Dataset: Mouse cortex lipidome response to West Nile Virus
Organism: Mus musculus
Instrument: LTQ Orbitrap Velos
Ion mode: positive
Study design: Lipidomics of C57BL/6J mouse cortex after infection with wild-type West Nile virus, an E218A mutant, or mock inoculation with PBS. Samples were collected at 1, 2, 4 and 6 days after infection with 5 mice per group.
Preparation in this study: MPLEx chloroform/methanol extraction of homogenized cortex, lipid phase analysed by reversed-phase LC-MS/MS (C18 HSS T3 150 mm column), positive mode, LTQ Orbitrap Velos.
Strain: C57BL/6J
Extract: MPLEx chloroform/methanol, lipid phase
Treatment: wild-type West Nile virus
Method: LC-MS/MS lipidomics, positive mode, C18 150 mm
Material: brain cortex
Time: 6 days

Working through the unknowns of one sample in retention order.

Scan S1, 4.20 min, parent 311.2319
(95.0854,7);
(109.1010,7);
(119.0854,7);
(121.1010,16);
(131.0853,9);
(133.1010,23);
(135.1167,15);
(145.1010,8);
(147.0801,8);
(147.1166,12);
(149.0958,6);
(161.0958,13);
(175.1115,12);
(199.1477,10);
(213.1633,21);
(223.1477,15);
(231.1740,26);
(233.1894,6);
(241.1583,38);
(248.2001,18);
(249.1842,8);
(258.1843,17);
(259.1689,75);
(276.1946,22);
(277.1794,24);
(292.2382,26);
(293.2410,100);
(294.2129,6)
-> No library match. Formula: undetermined. Neutral losses: H2O + NH3 to 276.1946. By mass alone: 149.0958 C10H13O+, 147.1166 C11H15+, 135.1167 C10H15+, 133.1010 C10H13+, 121.1010 C9H13+, 119.0854 C9H11+, 109.1010 C8H13+, 95.0854 C7H11+.

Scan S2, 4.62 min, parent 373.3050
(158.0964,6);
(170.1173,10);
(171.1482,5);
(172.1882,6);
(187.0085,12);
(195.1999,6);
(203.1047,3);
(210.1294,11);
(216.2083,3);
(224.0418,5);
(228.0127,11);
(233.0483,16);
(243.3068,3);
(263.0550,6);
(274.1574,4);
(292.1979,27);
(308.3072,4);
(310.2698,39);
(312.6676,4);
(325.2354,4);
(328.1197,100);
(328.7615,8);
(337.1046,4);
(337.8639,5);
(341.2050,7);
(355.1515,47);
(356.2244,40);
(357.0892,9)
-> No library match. Formula: undetermined. By mass alone: 170.1173 C9H16NO2+, 158.0964 C11H12N+.

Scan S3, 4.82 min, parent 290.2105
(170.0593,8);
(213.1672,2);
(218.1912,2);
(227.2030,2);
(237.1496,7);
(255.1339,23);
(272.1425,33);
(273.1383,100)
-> The ion is C18H28NO2+. Another ion of the same compound would help confirm this. Some main peaks are unassigned, so the spectrum may be mixed.

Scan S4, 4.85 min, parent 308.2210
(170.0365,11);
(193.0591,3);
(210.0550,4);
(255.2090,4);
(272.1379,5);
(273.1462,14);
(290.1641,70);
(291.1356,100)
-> Best ion formula, uncertain: C18H30NO3+. A better scan would help confirm this. Some main peaks are unassigned, so the spectrum may be mixed.

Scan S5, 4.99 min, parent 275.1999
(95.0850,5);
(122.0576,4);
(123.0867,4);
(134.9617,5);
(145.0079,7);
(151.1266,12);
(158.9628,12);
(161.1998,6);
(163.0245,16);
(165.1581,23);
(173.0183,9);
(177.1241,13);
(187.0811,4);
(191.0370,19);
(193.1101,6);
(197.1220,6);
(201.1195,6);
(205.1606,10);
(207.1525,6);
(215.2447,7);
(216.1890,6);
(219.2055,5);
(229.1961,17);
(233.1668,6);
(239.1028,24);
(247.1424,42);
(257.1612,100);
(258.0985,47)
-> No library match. Formula: undetermined. Neutral losses: CH2O2 to 229.1961. By mass alone: 95.0850 C7H11+.

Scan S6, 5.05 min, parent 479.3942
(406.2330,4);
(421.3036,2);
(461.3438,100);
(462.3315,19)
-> Best ion formula, uncertain: C27H51N4O3+. A better scan would help confirm this.

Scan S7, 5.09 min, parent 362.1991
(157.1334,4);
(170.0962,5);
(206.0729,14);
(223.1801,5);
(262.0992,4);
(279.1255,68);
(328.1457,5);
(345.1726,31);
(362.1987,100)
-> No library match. Ranked ion formulas (unconfirmed): C20H29ClN3O+ (score 0.30, explains 90%). Neutral losses: NH3 to 345.1726. By mass alone: 170.0962 C12H12N+, 157.1334 C8H17N2O+.

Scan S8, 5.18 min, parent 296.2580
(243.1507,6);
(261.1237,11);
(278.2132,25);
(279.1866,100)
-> The ion is C18H34NO2+. A better scan would help confirm this. Some main peaks are unassigned, so the spectrum may be mixed.

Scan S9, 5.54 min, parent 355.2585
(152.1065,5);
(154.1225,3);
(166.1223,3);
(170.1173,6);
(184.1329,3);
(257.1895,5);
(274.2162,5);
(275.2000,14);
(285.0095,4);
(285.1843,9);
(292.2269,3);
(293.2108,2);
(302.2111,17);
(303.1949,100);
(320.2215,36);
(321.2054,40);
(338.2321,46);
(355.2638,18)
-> Best ion formula, uncertain: C19H35N2O4+.

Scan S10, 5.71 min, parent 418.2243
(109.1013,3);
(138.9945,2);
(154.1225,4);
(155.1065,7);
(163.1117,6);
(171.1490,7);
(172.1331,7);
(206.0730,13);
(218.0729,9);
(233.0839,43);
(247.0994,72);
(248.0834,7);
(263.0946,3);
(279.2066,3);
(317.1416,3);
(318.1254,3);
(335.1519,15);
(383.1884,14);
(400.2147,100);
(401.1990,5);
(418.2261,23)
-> Likely formula C23H32ClN3O2 ([M+H]+, ion C23H33ClN3O2+).
Annotated peaks: 155.1065 = C9H15O2+; 163.1117 = C11H15O+; 171.1490 = C9H19N2O+; 172.1331 = C9H18NO2+; 206.0730 = C12H13ClN+; 218.0729 = C13H13ClN+; 233.0839 = C13H14ClN2+ loss of C10H19NO2; 247.0994 = C14H16ClN2+ loss of C9H17NO2; 248.0834 = C14H15ClNO+ loss of C9H18N2O; 335.1519 = C18H24ClN2O2+ loss of C5H9N; 383.1884 = C23H28ClN2O+ loss of H2O + NH3; 400.2147 = C23H31ClN3O+ loss of H2O; 401.1990 = C23H30ClN2O2+ loss of NH3; 418.2261 = C23H33ClN3O2+ (precursor)

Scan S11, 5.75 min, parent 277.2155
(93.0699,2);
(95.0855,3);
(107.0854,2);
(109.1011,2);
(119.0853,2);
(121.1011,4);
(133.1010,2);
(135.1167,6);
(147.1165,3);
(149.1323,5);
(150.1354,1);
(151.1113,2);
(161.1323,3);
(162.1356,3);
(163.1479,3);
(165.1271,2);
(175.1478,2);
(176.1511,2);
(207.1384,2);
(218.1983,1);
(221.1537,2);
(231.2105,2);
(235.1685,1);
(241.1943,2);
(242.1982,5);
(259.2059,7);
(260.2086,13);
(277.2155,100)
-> The ion is C18H29O2+.
Annotated peaks: 93.0699 = C7H9+ loss of C11H20O2; 95.0855 = C7H11+ loss of C11H18O2; 107.0854 = C8H11+ loss of C10H18O2; 109.1011 = C8H13+ loss of C10H16O2; 119.0853 = C9H11+ loss of C9H18O2; 121.1011 = C9H13+ loss of C9H16O2; 133.1010 = C10H13+ loss of C8H16O2; 135.1167 = C10H15+ loss of C8H14O2; 147.1165 = C11H15+ loss of C7H14O2; 149.1323 = C11H17+ loss of C7H12O2; 151.1113 = C10H15O+ loss of C8H14O; 161.1323 = C12H17+ loss of C6H12O2; 163.1479 = C12H19+ loss of C6H10O2; 165.1271 = C11H17O+ loss of C7H12O; 175.1478 = C13H19+ loss of C5H10O2; 207.1384 = C13H19O2+ loss of C5H10; 221.1537 = C14H21O2+ loss of C4H8; 231.2105 = C17H27+ loss of CH2O2; 235.1685 = C15H23O2+ loss of C3H6; 241.1943 = C18H25+ loss of 2 H2O; 259.2059 = C18H27O+ loss of H2O; 277.2155 = C18H29O2+ (precursor)

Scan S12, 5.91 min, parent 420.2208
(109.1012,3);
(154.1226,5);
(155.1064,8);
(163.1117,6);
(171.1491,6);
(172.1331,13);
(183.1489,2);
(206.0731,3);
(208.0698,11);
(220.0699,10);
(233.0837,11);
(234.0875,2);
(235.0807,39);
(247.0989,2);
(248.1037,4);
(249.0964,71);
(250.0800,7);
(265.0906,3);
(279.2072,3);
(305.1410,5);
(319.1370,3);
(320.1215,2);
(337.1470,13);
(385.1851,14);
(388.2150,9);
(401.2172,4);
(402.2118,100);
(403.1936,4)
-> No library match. Ranked ion formulas (unconfirmed): C18H31N5NaO5+ (score 0.10, explains 85%). Neutral losses: H2O to 402.2118, H2O + NH3 to 385.1851. By mass alone: 172.1331 C9H18NO2+, 171.1491 C9H19N2O+, 163.1117 C11H15O+, 155.1064 C9H15O2+.

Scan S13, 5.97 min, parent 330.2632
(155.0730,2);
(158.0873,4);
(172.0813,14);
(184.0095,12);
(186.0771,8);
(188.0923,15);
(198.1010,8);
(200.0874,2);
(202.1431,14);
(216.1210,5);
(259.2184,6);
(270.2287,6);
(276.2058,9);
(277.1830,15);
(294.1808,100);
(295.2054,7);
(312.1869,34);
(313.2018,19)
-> Best ion formula, uncertain: C18H36NO4+. Some main peaks are unassigned, so the spectrum may be mixed.

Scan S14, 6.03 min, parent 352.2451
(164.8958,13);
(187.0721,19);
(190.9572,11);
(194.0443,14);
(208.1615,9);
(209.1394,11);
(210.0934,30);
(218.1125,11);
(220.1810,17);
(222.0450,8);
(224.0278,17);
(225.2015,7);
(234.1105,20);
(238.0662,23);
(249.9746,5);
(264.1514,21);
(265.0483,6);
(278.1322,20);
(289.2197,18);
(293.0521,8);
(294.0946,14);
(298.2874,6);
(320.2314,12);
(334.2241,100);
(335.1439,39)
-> The ion is C18H35NNaO4+. Another ion of the same compound would help confirm this.

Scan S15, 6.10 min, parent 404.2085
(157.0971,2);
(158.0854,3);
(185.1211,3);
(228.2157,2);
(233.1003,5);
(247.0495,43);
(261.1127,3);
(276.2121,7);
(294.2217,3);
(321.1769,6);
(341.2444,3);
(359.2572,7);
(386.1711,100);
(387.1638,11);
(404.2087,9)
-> The ion is C22H31ClN3O2+. A better scan would help confirm this. Some main peaks are unassigned, so the spectrum may be mixed.

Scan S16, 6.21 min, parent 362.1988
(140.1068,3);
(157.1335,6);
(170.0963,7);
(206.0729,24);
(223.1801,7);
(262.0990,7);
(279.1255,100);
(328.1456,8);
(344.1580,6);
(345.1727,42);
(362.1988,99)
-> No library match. Ranked ion formulas (unconfirmed): C20H29ClN3O+ (score 0.52, explains 83%). The first would be C20H28ClN3O as [M+H]+. Assuming C20H29ClN3O+: peaks explained: 345.1727 C20H26ClN2O+, 279.1255 C15H20ClN2O+, 262.0990 C15H17ClNO+, 223.1801 C13H23N2O+, 206.0729 C12H13ClN+, 170.0963 C12H12N+, 157.1335 C8H17N2O+. Neutral losses: NH3 to 345.1727.

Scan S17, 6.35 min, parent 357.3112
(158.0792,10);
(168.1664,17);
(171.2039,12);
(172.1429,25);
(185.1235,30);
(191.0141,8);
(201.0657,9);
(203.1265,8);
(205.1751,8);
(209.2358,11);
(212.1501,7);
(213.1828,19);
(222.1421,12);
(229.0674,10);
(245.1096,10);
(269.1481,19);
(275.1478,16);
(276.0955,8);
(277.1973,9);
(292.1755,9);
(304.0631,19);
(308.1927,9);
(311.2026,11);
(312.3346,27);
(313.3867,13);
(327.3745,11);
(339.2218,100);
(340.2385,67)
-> Best ion formula, uncertain: C20H41N2O3+. A better scan would help confirm this. Some main peaks are unassigned, so the spectrum may be mixed.

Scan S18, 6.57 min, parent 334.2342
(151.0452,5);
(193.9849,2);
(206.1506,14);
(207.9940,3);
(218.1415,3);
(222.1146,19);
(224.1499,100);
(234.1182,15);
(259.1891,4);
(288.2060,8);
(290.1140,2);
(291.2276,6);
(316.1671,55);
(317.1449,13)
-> The ion is C18H33NNaO3+. Another ion of the same compound would help confirm this.

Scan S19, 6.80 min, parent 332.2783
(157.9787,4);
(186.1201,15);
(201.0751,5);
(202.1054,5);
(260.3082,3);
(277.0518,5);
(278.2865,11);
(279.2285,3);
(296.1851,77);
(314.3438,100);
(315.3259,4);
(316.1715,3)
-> Best ion formula, uncertain: C18H38NO4+. Another ion of the same compound would help confirm this. Some main peaks are unassigned, so the spectrum may be mixed.
